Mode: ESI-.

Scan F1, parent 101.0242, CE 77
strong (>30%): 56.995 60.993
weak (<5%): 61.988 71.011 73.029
Ion formula probably C4H5O3-. This spectrum alone may not be enough to confirm it. Much of the strong signal is not assigned to this ion. The spectrum may be mixed. Retention time: 22.7 min.

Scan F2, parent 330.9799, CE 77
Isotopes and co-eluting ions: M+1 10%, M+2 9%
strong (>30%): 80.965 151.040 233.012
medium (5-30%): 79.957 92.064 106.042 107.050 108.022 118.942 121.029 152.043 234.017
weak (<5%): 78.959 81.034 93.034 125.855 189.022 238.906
By mass alone: 107.050 C7H7O-. Formula candidates: C8H11O10S2- 0.18. Retention time: 22.7 min.

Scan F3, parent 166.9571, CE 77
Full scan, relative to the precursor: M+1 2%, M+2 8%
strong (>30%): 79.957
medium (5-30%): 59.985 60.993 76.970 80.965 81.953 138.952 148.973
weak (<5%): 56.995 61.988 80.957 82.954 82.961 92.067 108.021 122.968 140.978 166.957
Reads as inorganic or metal-containing ion. (p = 0.80). Retention time: 22.7 min.

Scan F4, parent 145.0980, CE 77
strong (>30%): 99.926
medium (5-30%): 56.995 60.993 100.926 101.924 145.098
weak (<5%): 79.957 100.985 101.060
Likely formula C6H14N2O2 ([M-H]-, ion C6H13N2O2-). Much of the strong signal is not assigned to this ion. The spectrum may be mixed. Retention time: 22.7 min.

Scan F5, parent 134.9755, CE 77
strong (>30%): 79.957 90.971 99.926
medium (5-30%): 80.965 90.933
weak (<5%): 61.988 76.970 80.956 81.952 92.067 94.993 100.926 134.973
Ion formula probably C3H3O4S-. (p = 0.78) The spectrum may be mixed. Retention time: 22.7 min.
Assigned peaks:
  m/z 80.965 HO3S- (loss of C3H2O)

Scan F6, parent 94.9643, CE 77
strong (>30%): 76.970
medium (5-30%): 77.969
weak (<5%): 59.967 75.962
Reads as inorganic or metal-containing ion. (p = 0.80) The spectrum may be mixed. Retention time: 22.8 min.

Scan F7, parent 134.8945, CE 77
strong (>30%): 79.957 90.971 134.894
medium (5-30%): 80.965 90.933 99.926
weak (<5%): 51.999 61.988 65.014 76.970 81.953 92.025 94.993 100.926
Reads as inorganic or metal-containing ion. (p = 0.80) The spectrum may be mixed. Retention time: 22.8 min.

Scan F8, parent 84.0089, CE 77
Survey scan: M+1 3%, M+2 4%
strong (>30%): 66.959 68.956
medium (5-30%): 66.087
Ion formula probably C3H2NO2-. Retention time: 22.8 min.

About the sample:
Organism listed for the study: Mus musculus
Mass spectrometer: Thermo Q Exactive Orbitrap
This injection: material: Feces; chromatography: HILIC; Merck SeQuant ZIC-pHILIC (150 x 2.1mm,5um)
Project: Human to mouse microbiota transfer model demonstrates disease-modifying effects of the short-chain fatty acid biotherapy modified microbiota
